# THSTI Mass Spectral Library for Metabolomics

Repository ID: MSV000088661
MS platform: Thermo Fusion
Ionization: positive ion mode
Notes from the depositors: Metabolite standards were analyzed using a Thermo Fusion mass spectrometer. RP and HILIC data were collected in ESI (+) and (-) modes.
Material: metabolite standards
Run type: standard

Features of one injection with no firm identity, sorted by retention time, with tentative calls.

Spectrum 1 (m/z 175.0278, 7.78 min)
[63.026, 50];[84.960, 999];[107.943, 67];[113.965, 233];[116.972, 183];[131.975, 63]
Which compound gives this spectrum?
Likely inorganic or metal-containing ion.

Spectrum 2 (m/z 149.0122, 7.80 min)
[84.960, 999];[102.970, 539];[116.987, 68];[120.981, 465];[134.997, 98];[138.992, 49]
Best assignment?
Likely inorganic or metal-containing ion.

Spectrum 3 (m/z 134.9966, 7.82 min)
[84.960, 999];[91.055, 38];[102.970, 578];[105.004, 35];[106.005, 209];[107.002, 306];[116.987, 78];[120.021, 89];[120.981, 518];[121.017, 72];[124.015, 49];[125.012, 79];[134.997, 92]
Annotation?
Reads as calcium adduct ion (CaC2H7O4+).

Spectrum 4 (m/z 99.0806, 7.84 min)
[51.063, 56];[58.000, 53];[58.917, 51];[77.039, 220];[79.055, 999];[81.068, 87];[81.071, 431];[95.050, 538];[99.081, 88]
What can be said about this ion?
Ion C6H11O+, likely [M+H]+ of C6H10O; structure open.

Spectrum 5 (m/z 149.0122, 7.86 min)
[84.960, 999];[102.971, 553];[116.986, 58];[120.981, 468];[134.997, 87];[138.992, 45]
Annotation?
Likely inorganic or metal-containing ion.

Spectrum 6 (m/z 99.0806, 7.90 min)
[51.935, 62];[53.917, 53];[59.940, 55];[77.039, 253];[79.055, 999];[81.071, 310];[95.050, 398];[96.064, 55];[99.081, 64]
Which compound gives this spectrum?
Ion C6H11O+, likely [M+H]+ of C6H10O; structure open.

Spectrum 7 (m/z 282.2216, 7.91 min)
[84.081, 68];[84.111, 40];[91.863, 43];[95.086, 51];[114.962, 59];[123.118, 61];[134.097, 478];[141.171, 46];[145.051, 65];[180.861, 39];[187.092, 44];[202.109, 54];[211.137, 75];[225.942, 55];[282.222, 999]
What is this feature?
Ion C20H28N+, likely [M+H]+ of C20H27N; structure open. This scan alone may not settle the call.
Peak formulas, by exact mass: 84.081 C5H10N+; 95.086 C7H11+; 123.118 C9H15+; 134.097 C9H12N+; 211.137 C15H17N+•; 282.222 precursor
Chance of each structure for C20H27N [M+H]+: DBDPA, CC(C)(C)c1ccc(Nc2ccc(C(C)(C)C)cc2)cc1, p=16%; not listed, p=84%

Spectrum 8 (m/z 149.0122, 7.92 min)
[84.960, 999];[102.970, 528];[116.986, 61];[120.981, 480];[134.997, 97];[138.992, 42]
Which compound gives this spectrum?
Likely inorganic or metal-containing ion.

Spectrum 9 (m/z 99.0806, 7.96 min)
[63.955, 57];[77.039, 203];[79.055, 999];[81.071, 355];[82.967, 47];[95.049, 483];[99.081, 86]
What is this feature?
Ion C6H11O+, likely [M+H]+ of C6H10O; structure open.

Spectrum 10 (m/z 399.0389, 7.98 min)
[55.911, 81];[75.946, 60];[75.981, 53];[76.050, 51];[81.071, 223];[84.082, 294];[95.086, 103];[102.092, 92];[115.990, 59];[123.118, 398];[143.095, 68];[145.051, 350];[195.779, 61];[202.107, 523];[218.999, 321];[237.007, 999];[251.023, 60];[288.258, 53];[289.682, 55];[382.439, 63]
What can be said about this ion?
Low-mass fragments fit 145.051 C7H5N4+, 102.092 C5H12NO+, 95.086 C7H11+. No confident formula. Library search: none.

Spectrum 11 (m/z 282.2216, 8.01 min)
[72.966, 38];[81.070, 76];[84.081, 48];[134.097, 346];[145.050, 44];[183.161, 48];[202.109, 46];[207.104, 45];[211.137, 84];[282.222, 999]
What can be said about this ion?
Ion C20H28N+, likely [M+H]+ of C20H27N; structure open.
Peak formulas, by exact mass: 81.070 C6H9+; 84.081 C5H10N+; 134.097 C9H12N+; 282.222 precursor
Chance of each structure for C20H27N [M+H]+: DBDPA, CC(C)(C)c1ccc(Nc2ccc(C(C)(C)C)cc2)cc1, p=20%; not listed, p=80%

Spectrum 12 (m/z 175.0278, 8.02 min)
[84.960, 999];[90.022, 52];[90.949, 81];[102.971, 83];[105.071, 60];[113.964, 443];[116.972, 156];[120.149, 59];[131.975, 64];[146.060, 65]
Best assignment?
Likely inorganic or metal-containing ion.

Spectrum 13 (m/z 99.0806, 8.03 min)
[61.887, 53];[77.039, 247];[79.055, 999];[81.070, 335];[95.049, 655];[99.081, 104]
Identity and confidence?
Ion C6H11O+, likely [M+H]+ of C6H10O; structure open.

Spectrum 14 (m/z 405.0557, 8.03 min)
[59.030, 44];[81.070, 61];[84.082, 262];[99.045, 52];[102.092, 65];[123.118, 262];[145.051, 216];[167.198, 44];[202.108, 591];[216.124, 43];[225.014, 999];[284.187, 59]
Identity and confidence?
Low-mass fragments fit 145.051 C7H5N4+, 81.070 C6H9+. No confident formula. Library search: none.

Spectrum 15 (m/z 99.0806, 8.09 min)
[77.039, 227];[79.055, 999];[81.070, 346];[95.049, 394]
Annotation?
Ion C6H11O+, likely [M+H]+ of C6H10O; structure open.
